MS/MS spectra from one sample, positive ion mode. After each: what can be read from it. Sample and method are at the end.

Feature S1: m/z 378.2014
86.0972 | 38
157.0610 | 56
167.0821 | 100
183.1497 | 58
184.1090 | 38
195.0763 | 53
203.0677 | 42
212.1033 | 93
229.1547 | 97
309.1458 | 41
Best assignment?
Reads as magnesium adduct ion (MgC18H30N2O5+). (p = 0.60). Retention time: 3.3 min.

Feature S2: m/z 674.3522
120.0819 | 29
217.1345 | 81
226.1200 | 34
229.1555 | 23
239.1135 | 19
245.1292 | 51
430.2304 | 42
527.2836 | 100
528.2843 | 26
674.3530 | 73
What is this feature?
[M+H]+ of C32H47N7O9; probably CC(C)C(NC(=O)C(CO)NC(=O)C(CCC(N)=O)NC(=O)C1CCCN1C(=O)C1CCCN1C(=O)C(N)Cc1ccccc1)C(=O)O or a near isomer. Class: Polypeptides. (p = 0.72). Retention time: 3.4 min.
Annotated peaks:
- m/z 120.0819 C8H10N+
- m/z 217.1345 C13H17N2O+
- m/z 226.1200 C10H16N3O3+
- m/z 229.1555 C11H21N2O3+
- m/z 245.1292 C14H17N2O2+
- m/z 674.3530 C32H48N7O9+ precursor
Possible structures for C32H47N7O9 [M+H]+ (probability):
- CC(C)C(NC(=O)C(CO)NC(=O)C(CCC(N)=O)NC(=O)C1CCCN1C(=O)C1CCCN1C(=O)C(N)Cc1ccccc1)C(=O)O: 72%
- something else: 28%

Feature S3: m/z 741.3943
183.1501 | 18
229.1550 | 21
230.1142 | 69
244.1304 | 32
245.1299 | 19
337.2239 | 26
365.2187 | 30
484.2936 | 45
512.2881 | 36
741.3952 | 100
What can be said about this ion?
[M+H]+ of C36H52N8O9; a weak lead is CCC(C)C(NC(=O)C1CCCN1C(=O)CNC(=O)C1CCCN1C(=O)C(N)Cc1ccccc1)C(=O)N1CCCC1C(=O)NC(CC(N)=O)C(=O)O or something close to it. (p = 0.52). Retention time: 3.4 min.
Annotated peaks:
- m/z 183.1501 C10H19N2O+
- m/z 229.1550 C11H21N2O3+
- m/z 741.3952 C36H53N8O9+ precursor
Possible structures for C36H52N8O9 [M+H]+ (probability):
- CCC(C)C(NC(=O)C1CCCN1C(=O)CNC(=O)C1CCCN1C(=O)C(N)Cc1ccccc1)C(=O)N1CCCC1C(=O)NC(CC(N)=O)C(=O)O: 52%
- CC(C)CC(NC(=O)C1CCCN1C(=O)CNC(=O)C1CCCN1C(=O)C(N)Cc1ccccc1)C(=O)N1CCCC1C(=O)NC(CC(N)=O)C(=O)O (in silico): 3%
- something else: 45%

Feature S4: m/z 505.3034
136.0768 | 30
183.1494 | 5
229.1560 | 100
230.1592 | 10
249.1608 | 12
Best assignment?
[M+H]+ of C26H40N4O6; a weak lead is CCC(C)C(NC(=O)C1CCCN1C(=O)C(NC(=O)C(N)Cc1ccc(O)cc1)C(C)CC)C(=O)O or something close to it. Class: Polypeptides. (p = 0.53). Retention time: 3.5 min.
Annotated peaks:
- m/z 136.0768 C8H10NO+
- m/z 183.1494 C10H19N2O+
- m/z 229.1560 C11H21N2O3+
- m/z 249.1608 C14H21N2O2+
Possible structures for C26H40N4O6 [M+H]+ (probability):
- CCC(C)C(NC(=O)C1CCCN1C(=O)C(NC(=O)C(N)Cc1ccc(O)cc1)C(C)CC)C(=O)O: 38%
- CCC(C)C(NC(=O)C1CCCN1C(=O)C(CC(C)C)NC(=O)C(N)Cc1ccc(O)cc1)C(=O)O (in silico): 3%
- CCC(C)C(NC(=O)C(N)Cc1ccc(O)cc1)C(=O)N1CCCC1C(=O)NC(CC(C)C)C(=O)O (in silico): 3%
- something else: 56%

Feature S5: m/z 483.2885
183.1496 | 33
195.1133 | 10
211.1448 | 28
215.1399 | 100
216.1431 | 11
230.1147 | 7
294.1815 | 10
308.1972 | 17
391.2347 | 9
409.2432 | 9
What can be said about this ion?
Tentative formulas, best first: C25H43N2O5S+ 0.11. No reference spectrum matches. Retention time: 3.5 min.

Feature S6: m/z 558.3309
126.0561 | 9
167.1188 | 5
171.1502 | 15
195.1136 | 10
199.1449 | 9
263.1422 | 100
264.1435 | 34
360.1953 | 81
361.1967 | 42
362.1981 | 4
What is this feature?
[M+H]+ of C29H43N5O6; probably CC(C)C(N)C(=O)NC(C(=O)N1CCCC1C(=O)N1CCCC1C(=O)NC(Cc1ccccc1)C(=O)O)C(C)C or a near isomer. Class: Polypeptides. (p = 0.78). Retention time: 3.5 min.
Annotated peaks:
- m/z 126.0561 C6H8NO2+
- m/z 167.1188 C9H15N2O+
- m/z 171.1502 C9H19N2O+
- m/z 195.1136 C10H15N2O2+
- m/z 199.1449 C10H19N2O2+
- m/z 360.1953 C19H26N3O4+
Possible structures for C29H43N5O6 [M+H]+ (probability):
- CC(C)C(N)C(=O)NC(C(=O)N1CCCC1C(=O)N1CCCC1C(=O)NC(Cc1ccccc1)C(=O)O)C(C)C: 78%
- something else: 22%

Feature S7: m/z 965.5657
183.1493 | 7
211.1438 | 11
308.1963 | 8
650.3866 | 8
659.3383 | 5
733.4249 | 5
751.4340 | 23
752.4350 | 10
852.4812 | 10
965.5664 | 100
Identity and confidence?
Ion C45H77N10O13+, likely [M+H]+ of C45H76N10O13; structure open. Class: Polypeptides. (p = 0.85). Retention time: 3.5 min.
Annotated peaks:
- m/z 183.1493 C10H19N2O+
- m/z 965.5664 C45H77N10O13+ precursor
Possible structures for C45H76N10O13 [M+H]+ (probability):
- CCC(C)C(N)C(=O)N1CCCC1C(=O)N1CCCC1C(=O)NC(CC(C)C)C(=O)NC(C(=O)NC(CCC(N)=O)C(=O)NC(C(=O)N1CCCC1C(=O)NC(C(=O)O)C(C)C)C(C)O)C(C)O: 51%
- something else: 49%

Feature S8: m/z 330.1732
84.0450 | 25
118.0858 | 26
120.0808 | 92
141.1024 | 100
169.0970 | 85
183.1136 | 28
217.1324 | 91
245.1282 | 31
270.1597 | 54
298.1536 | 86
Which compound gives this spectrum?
Fragments with one fitting formula: 118.0858 C5H12NO2+, 84.0450 C4H6NO+. No confident formula. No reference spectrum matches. Retention time: 3.5 min.

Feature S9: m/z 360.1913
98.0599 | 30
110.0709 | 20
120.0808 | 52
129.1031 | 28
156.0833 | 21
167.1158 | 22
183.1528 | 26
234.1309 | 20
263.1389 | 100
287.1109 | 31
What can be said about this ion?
No confident formula. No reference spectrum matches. Retention time: 3.5 min.

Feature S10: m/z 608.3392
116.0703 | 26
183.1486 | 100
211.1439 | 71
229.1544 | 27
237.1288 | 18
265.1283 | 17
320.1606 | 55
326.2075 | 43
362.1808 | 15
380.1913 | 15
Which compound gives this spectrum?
Ion C28H46N7O8+, likely [M+H]+ of C28H45N7O8; structure open. (p = 0.84). Retention time: 3.6 min.
Annotated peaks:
- m/z 116.0703 C5H10NO2+
- m/z 183.1486 C10H19N2O+
- m/z 211.1439 C11H19N2O2+
- m/z 229.1544 C11H21N2O3+

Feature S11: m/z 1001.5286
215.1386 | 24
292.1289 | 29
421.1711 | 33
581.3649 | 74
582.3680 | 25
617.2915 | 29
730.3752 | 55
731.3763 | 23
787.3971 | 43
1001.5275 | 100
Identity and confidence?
Ion C47H73N10O14+, likely [M+H]+ of C47H72N10O14; structure open. Class: Carboxylic acids and derivatives. (p = 0.85). Retention time: 3.6 min.
Possible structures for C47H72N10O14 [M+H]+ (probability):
- CC(C)CC(NC(=O)C(NC(=O)C1CCCN1C(=O)C(CCC(=O)O)NC(=O)C(CCC(N)=O)NC(=O)C(N)Cc1ccc(O)cc1)C(C)C)C(=O)NCC(=O)N1CCCC1C(=O)NC(C(=O)O)C(C)C: 43%
- something else: 57%

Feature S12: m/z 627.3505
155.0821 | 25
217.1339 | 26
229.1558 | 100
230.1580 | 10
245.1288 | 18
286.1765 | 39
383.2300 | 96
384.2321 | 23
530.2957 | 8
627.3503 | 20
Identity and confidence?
[M+H]+ of C32H46N6O7; probably Isoleucine, L-prolyl-phenylalanyl-prolylglycyl-prolyl-, CCC(C)C(NC(=O)C1CCCN1C(=O)CNC(=O)C1CCCN1C(=O)C(Cc1ccccc1)NC(=O)C1CCCN1)C(=O)O or a near isomer. Class: Polypeptides. (p = 0.71). Retention time: 3.6 min.
Annotated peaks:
- m/z 155.0821 C7H11N2O2+
- m/z 217.1339 C13H17N2O+
- m/z 229.1558 C11H21N2O3+
- m/z 245.1288 C14H17N2O2+
- m/z 286.1765 C13H24N3O4+
- m/z 530.2957 C27H40N5O6+
- m/z 627.3503 C32H47N6O7+ precursor
Possible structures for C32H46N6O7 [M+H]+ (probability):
- Isoleucine, L-prolyl-phenylalanyl-prolylglycyl-prolyl-, CCC(C)C(NC(=O)C1CCCN1C(=O)CNC(=O)C1CCCN1C(=O)C(Cc1ccccc1)NC(=O)C1CCCN1)C(=O)O: 71%
- CC(C)CC(NC(=O)C1CCCN1C(=O)CNC(=O)C1CCCN1C(=O)C(Cc1ccccc1)NC(=O)C1CCCN1)C(=O)O (in silico): 3%
- something else: 26%

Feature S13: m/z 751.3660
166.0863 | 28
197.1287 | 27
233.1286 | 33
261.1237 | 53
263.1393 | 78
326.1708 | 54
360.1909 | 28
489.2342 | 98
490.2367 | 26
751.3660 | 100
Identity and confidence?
[M+H]+ of C38H50N6O10; probably CC(C)C(NC(=O)C1CCCN1C(=O)C(N)Cc1ccc(O)cc1)C(=O)NC(CCC(=O)O)C(=O)N1CCCC1C(=O)NC(Cc1ccccc1)C(=O)O or a near isomer. Class: Carboxylic acids and derivatives. (p = 0.78). Retention time: 3.6 min.
Annotated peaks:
- m/z 166.0863 C9H12NO2+
- m/z 197.1287 C10H17N2O2+
- m/z 233.1286 C13H17N2O2+
- m/z 261.1237 C14H17N2O3+
- m/z 263.1393 C14H19N2O3+
- m/z 751.3660 C38H51N6O10+ precursor
Possible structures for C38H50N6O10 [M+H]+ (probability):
- CC(C)C(NC(=O)C1CCCN1C(=O)C(N)Cc1ccc(O)cc1)C(=O)NC(CCC(=O)O)C(=O)N1CCCC1C(=O)NC(Cc1ccccc1)C(=O)O: 78%
- something else: 22%

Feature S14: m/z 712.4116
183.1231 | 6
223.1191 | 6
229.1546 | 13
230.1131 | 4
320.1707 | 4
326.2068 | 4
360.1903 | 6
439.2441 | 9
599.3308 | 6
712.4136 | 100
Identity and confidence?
No confident formula. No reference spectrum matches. Retention time: 3.6 min.

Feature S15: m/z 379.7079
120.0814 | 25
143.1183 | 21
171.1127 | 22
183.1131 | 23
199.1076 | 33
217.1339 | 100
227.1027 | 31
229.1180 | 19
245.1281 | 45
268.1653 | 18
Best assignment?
No confident formula. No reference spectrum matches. Retention time: 3.7 min.

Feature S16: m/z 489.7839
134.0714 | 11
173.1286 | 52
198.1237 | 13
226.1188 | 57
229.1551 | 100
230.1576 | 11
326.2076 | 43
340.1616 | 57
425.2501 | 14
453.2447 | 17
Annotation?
No confident formula. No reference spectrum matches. Retention time: 3.8 min.

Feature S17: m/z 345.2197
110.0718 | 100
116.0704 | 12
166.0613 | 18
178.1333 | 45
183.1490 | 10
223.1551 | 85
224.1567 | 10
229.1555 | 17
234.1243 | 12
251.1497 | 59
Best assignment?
Reads as magnesium adduct ion (MgC13H34N2O5Na+). (p = 0.51). Retention time: 3.8 min.

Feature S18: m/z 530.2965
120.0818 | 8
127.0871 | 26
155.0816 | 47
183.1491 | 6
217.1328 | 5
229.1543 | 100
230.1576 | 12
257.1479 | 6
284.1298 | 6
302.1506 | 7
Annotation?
[M+H]+ of C27H39N5O6; a weak lead is CCC(C)C(NC(=O)C1CCCN1C(=O)C(Cc1ccccc1)NC(=O)C1CCCN1C(=O)CN)C(=O)O or something close to it. Class: Polypeptides. (p = 0.51). Retention time: 3.8 min.
Annotated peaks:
- m/z 120.0818 C8H10N+
- m/z 127.0871 C6H11N2O+
- m/z 155.0816 C7H11N2O2+
- m/z 183.1491 C10H19N2O+
- m/z 217.1328 C13H17N2O+
- m/z 229.1543 C11H21N2O3+
- m/z 284.1298 C17H18NO3+
- m/z 302.1506 C16H20N3O3+
Possible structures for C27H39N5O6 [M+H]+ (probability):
- CCC(C)C(NC(=O)C1CCCN1C(=O)C(Cc1ccccc1)NC(=O)C1CCCN1C(=O)CN)C(=O)O: 29%
- CC(C)CC(NC(=O)C1CCCN1C(=O)C(Cc1ccccc1)NC(=O)C1CCCN1C(=O)CN)C(=O)O: 17%
- something else: 54%

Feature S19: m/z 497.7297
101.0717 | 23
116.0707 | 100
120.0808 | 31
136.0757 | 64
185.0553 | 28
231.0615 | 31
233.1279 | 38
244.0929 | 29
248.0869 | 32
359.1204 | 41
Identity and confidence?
Fragments with one fitting formula: 116.0707 C5H10NO2+, 101.0717 C4H9N2O+. No confident formula. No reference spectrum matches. Retention time: 3.8 min.

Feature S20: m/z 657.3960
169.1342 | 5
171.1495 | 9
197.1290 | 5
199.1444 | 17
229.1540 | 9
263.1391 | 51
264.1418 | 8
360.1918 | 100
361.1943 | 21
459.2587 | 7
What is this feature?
[M+H]+ of C34H52N6O7; probably CC(C)C(N)C(=O)NC(C(=O)NC(C(=O)N1CCCC1C(=O)N1CCCC1C(=O)NC(Cc1ccccc1)C(=O)O)C(C)C)C(C)C or a near isomer. Class: Polypeptides. (p = 0.71). Retention time: 3.8 min.
Annotated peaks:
- m/z 169.1342 C9H17N2O+
- m/z 171.1495 C9H19N2O+
- m/z 197.1290 C10H17N2O2+
- m/z 199.1444 C10H19N2O2+
- m/z 229.1540 C11H21N2O3+
- m/z 263.1391 C14H19N2O3+
Possible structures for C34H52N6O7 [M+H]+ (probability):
- CC(C)C(N)C(=O)NC(C(=O)NC(C(=O)N1CCCC1C(=O)N1CCCC1C(=O)NC(Cc1ccccc1)C(=O)O)C(C)C)C(C)C: 71%
- something else: 29%

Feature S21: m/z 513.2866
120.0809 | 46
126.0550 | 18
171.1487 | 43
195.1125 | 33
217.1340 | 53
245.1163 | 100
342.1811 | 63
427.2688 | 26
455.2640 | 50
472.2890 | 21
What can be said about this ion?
No confident formula. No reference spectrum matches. Retention time: 3.9 min.

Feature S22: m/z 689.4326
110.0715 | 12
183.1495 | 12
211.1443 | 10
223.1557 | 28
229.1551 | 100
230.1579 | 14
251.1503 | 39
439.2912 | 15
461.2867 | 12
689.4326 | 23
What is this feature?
[M+H]+ of C34H56N8O7; a weak lead is CC(C)CC(NC(=O)C1CCCN1C(=O)C(CC(C)C)NC(=O)C1CCCN1C(=O)C(CC(C)C)NC(=O)C(N)Cc1cnc[nH]1)C(=O)O or something close to it. (p = 0.51). Retention time: 3.9 min.
Annotated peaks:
- m/z 110.0715 C5H8N3+
- m/z 183.1495 C10H19N2O+
- m/z 211.1443 C11H19N2O2+
- m/z 229.1551 C11H21N2O3+
- m/z 689.4326 C34H57N8O7+ precursor
Possible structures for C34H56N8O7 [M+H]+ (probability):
- CC(C)CC(NC(=O)C1CCCN1C(=O)C(CC(C)C)NC(=O)C1CCCN1C(=O)C(CC(C)C)NC(=O)C(N)Cc1cnc[nH]1)C(=O)O: 31%
- CC(C)CC(N)C(=O)NC(Cc1cnc[nH]1)C(=O)NC(CC(C)C)C(=O)N1CCCC1C(=O)NC(CC(C)C)C(=O)N1CCCC1C(=O)O: 4%
- something else: 65%

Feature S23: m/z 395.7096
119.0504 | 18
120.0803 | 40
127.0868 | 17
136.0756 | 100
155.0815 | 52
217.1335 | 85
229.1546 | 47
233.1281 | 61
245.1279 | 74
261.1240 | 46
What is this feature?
No confident formula. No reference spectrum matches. Retention time: 3.9 min.

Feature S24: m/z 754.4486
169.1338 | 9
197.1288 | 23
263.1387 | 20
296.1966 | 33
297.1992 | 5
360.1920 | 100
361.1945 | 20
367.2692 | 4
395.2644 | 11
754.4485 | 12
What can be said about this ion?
Ion C39H60N7O8+, likely [M+H]+ of C39H59N7O8; structure open. Class: Polypeptides. (p = 0.89). Retention time: 4.0 min.
Annotated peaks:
- m/z 169.1338 C9H17N2O+
- m/z 197.1288 C10H17N2O2+
- m/z 263.1387 C14H19N2O3+
- m/z 754.4485 C39H60N7O8+ precursor
Possible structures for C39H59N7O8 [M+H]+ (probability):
- CC(C)C(N)C(=O)N1CCCC1C(=O)NC(C(=O)NC(C(=O)N1CCCC1C(=O)N1CCCC1C(=O)NC(Cc1ccccc1)C(=O)O)C(C)C)C(C)C (in silico): 12%
- something else: 88%

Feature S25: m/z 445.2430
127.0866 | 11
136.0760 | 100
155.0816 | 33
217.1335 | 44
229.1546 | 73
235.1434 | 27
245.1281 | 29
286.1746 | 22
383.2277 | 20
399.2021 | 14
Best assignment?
Neutral losses: C2H6O to 399.2021. No confident formula. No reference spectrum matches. Retention time: 4.0 min.

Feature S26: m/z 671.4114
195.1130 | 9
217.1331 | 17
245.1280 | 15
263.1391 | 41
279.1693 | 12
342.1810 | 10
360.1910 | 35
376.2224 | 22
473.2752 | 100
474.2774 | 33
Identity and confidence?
[M+H]+ of C35H54N6O7; a weak lead is CC(C)CC(NC(=O)C(Cc1ccccc1)NC(=O)C1CCCN1C(=O)C1CCCN1C(=O)C(NC(=O)C(N)C(C)C)C(C)C)C(=O)O or something close to it. Class: Polypeptides. (p = 0.55). Retention time: 4.1 min.
Annotated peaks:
- m/z 195.1130 C10H15N2O2+
- m/z 217.1331 C13H17N2O+
- m/z 245.1280 C14H17N2O2+
- m/z 263.1391 C14H19N2O3+
Possible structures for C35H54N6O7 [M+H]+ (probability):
- CC(C)CC(NC(=O)C(Cc1ccccc1)NC(=O)C1CCCN1C(=O)C1CCCN1C(=O)C(NC(=O)C(N)C(C)C)C(C)C)C(=O)O: 55%
- CCC(C)C(NC(=O)C(Cc1ccccc1)NC(=O)C1CCCN1C(=O)C1CCCN1C(=O)C(NC(=O)C(N)C(C)C)C(C)C)C(=O)O (in silico): 5%
- something else: 40%

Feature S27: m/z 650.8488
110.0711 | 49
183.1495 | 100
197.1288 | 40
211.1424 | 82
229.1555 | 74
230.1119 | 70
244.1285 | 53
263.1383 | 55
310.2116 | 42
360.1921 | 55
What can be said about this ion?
No confident formula. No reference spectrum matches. Retention time: 4.1 min.

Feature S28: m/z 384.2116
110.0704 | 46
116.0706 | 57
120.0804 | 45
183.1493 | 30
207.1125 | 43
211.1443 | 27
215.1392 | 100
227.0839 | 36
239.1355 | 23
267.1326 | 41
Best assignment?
Fragments with one fitting formula: 116.0706 C5H10NO2+. Tentative formulas, best first: C18H30N3O6+ 0.11. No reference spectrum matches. Retention time: 4.2 min.

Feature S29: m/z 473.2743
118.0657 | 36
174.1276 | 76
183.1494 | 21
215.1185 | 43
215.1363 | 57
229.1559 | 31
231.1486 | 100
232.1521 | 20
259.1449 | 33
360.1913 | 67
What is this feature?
No confident formula. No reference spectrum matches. Retention time: 4.2 min.

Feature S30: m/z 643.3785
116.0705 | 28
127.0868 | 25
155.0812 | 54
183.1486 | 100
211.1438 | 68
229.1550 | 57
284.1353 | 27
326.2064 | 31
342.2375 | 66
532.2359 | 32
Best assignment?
[M+H]+ of C33H50N6O7; a weak lead is CCC(C)C(NC(=O)C1CCCN1C(=O)C(Cc1ccccc1)NC(=O)C1CCCN1C(=O)CN)C(=O)NC(CC(C)C)C(=O)O or something close to it. Class: Polypeptides. (p = 0.50). Retention time: 4.2 min.
Annotated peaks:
- m/z 116.0705 C5H10NO2+
- m/z 127.0868 C6H11N2O+
- m/z 155.0812 C7H11N2O2+
- m/z 183.1486 C10H19N2O+
- m/z 211.1438 C11H19N2O2+
- m/z 229.1550 C11H21N2O3+
- m/z 284.1353 C11H18N5O4+
Possible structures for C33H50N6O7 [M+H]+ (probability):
- CCC(C)C(NC(=O)C1CCCN1C(=O)C(Cc1ccccc1)NC(=O)C1CCCN1C(=O)CN)C(=O)NC(CC(C)C)C(=O)O: 10%
- CCC(C)C(NC(=O)C(NC(=O)C1CCCN1C(=O)C(Cc1ccccc1)NC(=O)C1CCCN1C(=O)CN)C(C)CC)C(=O)O: 8%
- something else: 82%

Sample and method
Source given for the study: environmental samples
MS platform: maXis
Preparation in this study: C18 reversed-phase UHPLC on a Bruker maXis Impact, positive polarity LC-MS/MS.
Run details: material: bacterial isolate; setting: cave
Study: Cave Bacteria Metabolic Profiling
Keywords: Cave Bacteria
MassIVE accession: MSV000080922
